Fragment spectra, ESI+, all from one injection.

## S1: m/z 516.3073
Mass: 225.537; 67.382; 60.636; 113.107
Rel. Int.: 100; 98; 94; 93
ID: Best ion formula, uncertain: C26H44NO9+. The selected precursor is its M+2 isotope peak.

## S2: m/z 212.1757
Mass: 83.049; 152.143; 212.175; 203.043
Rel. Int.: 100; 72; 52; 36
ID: Likely formula C11H21N3O ([M+H]+, ion C11H22N3O+). Estimated probability 0.78.
Annotated peaks: 83.049 C5H7O+ (C6H15N3 lost); 152.143 C10H18N+ (CH4N2O lost); 212.175 C11H22N3O+ precursor

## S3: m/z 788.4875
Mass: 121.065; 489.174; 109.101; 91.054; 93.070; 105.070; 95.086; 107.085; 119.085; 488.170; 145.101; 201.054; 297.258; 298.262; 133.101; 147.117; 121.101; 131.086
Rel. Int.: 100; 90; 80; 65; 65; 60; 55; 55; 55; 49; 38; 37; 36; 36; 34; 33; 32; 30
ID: Likely formula C41H70O14 ([M+H]+, ion C41H71O14+). The selected precursor is its M+1 isotope peak. Estimated probability 0.90.

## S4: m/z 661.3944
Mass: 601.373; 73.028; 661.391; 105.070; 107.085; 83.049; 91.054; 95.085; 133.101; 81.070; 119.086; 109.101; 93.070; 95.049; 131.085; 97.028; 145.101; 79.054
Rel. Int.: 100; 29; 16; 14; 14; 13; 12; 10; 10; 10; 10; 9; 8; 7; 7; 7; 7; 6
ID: Likely formula C37H56O10 ([M+H]+, ion C37H57O10+). Estimated probability 0.88.
Annotated peaks: 73.028 C3H5O2+; 79.054 C6H7+; 81.070 C6H9+; 83.049 C5H7O+; 91.054 C7H7+; 93.070 C7H9+; 95.049 C6H7O+; 95.085 C7H11+; 97.028 C5H5O2+; 105.070 C8H9+; 107.085 C8H11+; 109.101 C8H13+; 119.086 C9H11+; 131.085 C10H11+; 133.101 C10H13+; 145.101 C11H13+; 601.373 C35H53O8+ (C2H4O2 lost); 661.391 C37H57O10+ precursor

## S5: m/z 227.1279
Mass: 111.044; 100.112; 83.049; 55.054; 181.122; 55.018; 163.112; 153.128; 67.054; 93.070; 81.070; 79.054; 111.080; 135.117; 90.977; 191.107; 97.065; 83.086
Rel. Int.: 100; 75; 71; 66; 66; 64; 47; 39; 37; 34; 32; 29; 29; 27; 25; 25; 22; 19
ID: Likely formula C12H18O4 ([M+H]+, ion C12H19O4+). Estimated probability 0.82.
Annotated peaks: 55.018 C3H3O+ (C9H16O3 lost); 55.054 C4H7+ (C8H12O4 lost); 67.054 C5H7+ (C7H12O4 lost); 79.054 C6H7+ (C6H12O4 lost); 81.070 C6H9+ (C6H10O4 lost); 83.049 C5H7O+ (C7H12O3 lost); 83.086 C6H11+ (C6H8O4 lost); 93.070 C7H9+ (C5H10O4 lost); 97.065 C6H9O+ (C6H10O3 lost); 111.044 C6H7O2+ (C6H12O2 lost); 111.080 C7H11O+ (C5H8O3 lost); 135.117 C10H15+ (C2H4O4 lost); 153.128 C10H17O+ (C2H2O3 lost); 163.112 C11H15O+ (CH2O2 + H2O lost); 181.122 C11H17O2+ (CH2O2 lost); 191.107 C12H15O2+ (2 H2O lost)

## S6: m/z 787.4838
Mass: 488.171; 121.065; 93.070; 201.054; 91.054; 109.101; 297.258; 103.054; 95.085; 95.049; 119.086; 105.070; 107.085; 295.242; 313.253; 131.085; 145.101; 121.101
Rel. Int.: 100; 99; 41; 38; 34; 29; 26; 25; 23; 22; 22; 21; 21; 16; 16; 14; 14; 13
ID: Likely formula C41H70O14 ([M+H]+, ion C41H71O14+). Estimated probability 0.94.
Annotated peaks: 91.054 C7H7+; 93.070 C7H9+; 95.049 C6H7O+; 95.085 C7H11+; 103.054 C8H7+; 105.070 C8H9+; 107.085 C8H11+; 109.101 C8H13+; 119.086 C9H11+; 121.065 C8H9O+; 121.101 C9H13+; 131.085 C10H11+; 145.101 C11H13+; 201.054 C12H9O3+; 295.242 C22H31+; 297.258 C22H33+; 313.253 C22H33O+

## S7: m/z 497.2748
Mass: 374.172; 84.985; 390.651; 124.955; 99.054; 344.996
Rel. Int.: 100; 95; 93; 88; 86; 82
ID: Composition C26H41O9+; not identified further. Another ion of the same compound would help confirm this. Much of the strong signal is not assigned to this ion.

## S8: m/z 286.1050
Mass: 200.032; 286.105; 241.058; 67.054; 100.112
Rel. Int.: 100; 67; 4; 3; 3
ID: Formula candidates: C9H21NO7P+ (69% of fragment height); C14H17NNaO4+ (69% of fragment height).

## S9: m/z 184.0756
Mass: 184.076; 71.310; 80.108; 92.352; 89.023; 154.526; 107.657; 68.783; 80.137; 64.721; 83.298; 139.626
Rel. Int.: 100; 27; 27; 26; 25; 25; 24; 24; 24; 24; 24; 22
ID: Composition C12H10NO+; not identified further. May be an in-source fragment. Much of the strong signal is not assigned to this ion.

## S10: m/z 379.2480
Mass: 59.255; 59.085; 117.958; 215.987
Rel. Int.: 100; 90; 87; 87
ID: Best ion formula, uncertain: C22H35O5+. Much of the strong signal is not assigned to this ion.

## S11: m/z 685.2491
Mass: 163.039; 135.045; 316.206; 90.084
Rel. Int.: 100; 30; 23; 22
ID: Best ion formula, uncertain: C35H41O14+. Estimated probability 0.59.
Annotated peaks: 135.045 C8H7O2+; 163.039 C9H7O3+

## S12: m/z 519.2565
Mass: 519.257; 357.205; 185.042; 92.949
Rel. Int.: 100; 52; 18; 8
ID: Likely formula C26H40O9 ([M+Na]+, ion C26H40NaO9+). Estimated probability 0.71.
Annotated peaks: 185.042 C6H10NaO5+; 357.205 C22H29O4+ (C4H11NaO5 lost); 519.257 C26H40NaO9+ precursor
Candidates for C26H40O9 [M+Na]+, with the chance of each: 6% CC(CO)c1cc2c(c(O)c1OC1OC(CO)C(O)C(O)C1O)C1(C)CCC(O)C(C)(C)C1CC2; 4% C=C1CC23CCC4C(C)(CCC(O)C4(C)C(=O)OC4OC(CO)C(O)C(O)C4O)C2CC(O)C1C3; 4% CC1(C)C(=O)C=C2CCC3C(C)(C(=O)OC4OC(CO)C(O)C(O)C4O)CCCC3(C)C2CC1O; 86% none of these

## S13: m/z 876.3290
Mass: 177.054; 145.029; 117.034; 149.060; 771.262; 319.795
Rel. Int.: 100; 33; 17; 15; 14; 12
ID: Likely formula C42H50O19 ([M+NH4]+, ion C42H54NO19+). Estimated probability 0.87.
Annotated peaks: 117.034 C8H5O+; 145.029 C9H5O2+; 149.060 C9H9O2+; 177.054 C10H9O3+

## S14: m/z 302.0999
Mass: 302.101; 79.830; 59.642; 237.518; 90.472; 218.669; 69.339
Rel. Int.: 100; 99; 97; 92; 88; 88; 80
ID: Best ion formula, uncertain: C14H17NNaO5+. Another ion of the same compound would help confirm this. Much of the strong signal is not assigned to this ion.

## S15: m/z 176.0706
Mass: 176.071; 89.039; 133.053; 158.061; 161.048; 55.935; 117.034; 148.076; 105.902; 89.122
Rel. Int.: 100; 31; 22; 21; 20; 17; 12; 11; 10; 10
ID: Likely formula C10H9NO2 ([M+H]+, ion C10H10NO2+). Estimated probability 0.83.
Annotated peaks: 89.039 C7H5+ (C3H5NO2 lost); 117.034 C8H5O+ (C2H5NO lost); 133.053 C8H7NO+•; 148.076 C9H10NO+ (CO lost); 158.061 C10H8NO+ (H2O lost); 161.048 C9H7NO2+•; 176.071 C10H10NO2+ precursor

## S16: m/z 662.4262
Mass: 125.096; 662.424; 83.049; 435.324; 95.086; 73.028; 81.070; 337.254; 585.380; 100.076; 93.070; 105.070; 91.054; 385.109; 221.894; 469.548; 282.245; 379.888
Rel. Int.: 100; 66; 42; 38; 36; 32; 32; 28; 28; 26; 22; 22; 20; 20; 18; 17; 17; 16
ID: By mass alone: 125.096 C8H13O+, 105.070 C8H9+, 100.076 C5H10NO+, 95.086 C7H11+, 93.070 C7H9+, 91.054 C7H7+, 83.049 C5H7O+, 81.070 C6H9+, 73.028 C3H5O2+. Commonly read as 91.054 (benzyl or tropylium), though other structures fit.

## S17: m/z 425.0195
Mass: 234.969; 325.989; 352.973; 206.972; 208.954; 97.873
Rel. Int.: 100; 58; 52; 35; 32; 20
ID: Likely inorganic or metal-containing ion. Estimated probability 0.80.

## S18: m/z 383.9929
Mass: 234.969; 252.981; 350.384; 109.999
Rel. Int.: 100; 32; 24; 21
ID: Likely inorganic or metal-containing ion. Estimated probability 0.65.

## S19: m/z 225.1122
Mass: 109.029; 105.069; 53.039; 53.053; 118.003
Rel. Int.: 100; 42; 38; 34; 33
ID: Likely formula C12H16O4 ([M+H]+, ion C12H17O4+). Estimated probability 0.75.
Annotated peaks: 53.039 C4H5+ (C8H12O4 lost); 105.069 C8H9+ (C4H8O4 lost); 109.029 C6H5O2+ (C6H12O2 lost)
Candidates for C12H16O4 [M+H]+, with the chance of each: 5% 5-ethoxy-1-(5-methylfuran-2-yl)pentane-1,3-dione, CCOCCC(=O)CC(=O)c1ccc(C)o1; 4% 2-ethoxy-2-propyl-1,3-benzodioxol-4-ol, CCCC1(OCC)Oc2cccc(O)c2O1; 3% CCOC1OC=C(C=O)C2C(=O)CC(C)C12 (in silico); 88% none of these

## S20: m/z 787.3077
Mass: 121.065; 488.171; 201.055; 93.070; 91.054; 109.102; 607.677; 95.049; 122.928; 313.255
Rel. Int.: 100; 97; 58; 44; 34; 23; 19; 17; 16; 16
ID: By mass alone: 121.065 C8H9O+, 95.049 C6H7O+, 93.070 C7H9+, 91.054 C7H7+. Commonly read as 91.054 (benzyl or tropylium), though other structures fit.

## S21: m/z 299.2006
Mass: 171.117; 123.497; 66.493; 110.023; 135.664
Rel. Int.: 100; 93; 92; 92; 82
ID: Composition C20H27O2+; not identified further. Another ion of the same compound would help confirm this. Much of the strong signal is not assigned to this ion.

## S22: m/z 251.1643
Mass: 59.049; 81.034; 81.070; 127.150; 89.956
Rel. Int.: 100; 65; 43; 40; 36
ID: Likely formula C15H22O3 ([M+H]+, ion C15H23O3+). Estimated probability 0.77.
Annotated peaks: 59.049 C3H7O+ (C12H16O2 lost); 81.034 C5H5O+ (C10H18O2 lost); 81.070 C6H9+ (C9H14O3 lost)

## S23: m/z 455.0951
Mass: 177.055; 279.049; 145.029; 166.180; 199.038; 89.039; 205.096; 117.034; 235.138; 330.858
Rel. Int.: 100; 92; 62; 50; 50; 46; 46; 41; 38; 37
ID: Likely formula C21H20O10 ([M+Na]+, ion C21H20NaO10+). Estimated probability 0.81.
Annotated peaks: 89.039 C7H5+; 117.034 C8H5O+; 145.029 C9H5O2+; 177.055 C10H9O3+; 199.038 C12H7O3+; 279.049 C13H11O7+ (C8H9NaO3 lost)
Candidates for C21H20O10 [M+Na]+, with the chance of each: 33% Cimicifugic acid F, COc1ccc(C=CC(=O)OC(C(=O)O)C(O)(Cc2ccc(O)cc2)C(=O)O)cc1O; 21% Cimicifugic acid E, COc1cc(C=CC(=O)OC(C(=O)O)C(O)(Cc2ccc(O)cc2)C(=O)O)ccc1O; 46% none of these

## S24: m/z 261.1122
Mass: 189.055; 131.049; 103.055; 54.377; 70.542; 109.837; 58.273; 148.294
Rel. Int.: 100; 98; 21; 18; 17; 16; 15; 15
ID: Tentatively Isomeranzin, COc1ccc2ccc(=O)oc2c1CC(=O)C(C)C or a related isomer (C15H16O4, [M+H]+). Likely class: Coumarins and derivatives. Estimated probability 0.55.
Annotated peaks: 103.055 C8H7+ (C7H10O4 lost); 131.049 C9H7O+ (C6H10O3 lost); 189.055 C11H9O3+ (C4H8O lost)
Candidates, with the chance of each: 13% Meranzin, COc1ccc2ccc(=O)oc2c1CC(O)C(C)(C)O as [M+H-H2O]+; 9% Isomeranzin, COc1ccc2ccc(=O)oc2c1CC(=O)C(C)C as [M+H]+; 8% Meranzin, COc1ccc2ccc(=O)oc2c1CC1OC1(C)C as [M+H]+; 70% none of these

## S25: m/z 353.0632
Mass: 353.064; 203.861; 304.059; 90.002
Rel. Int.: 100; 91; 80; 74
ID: Best ion formula, uncertain: C17H14NaO7+.
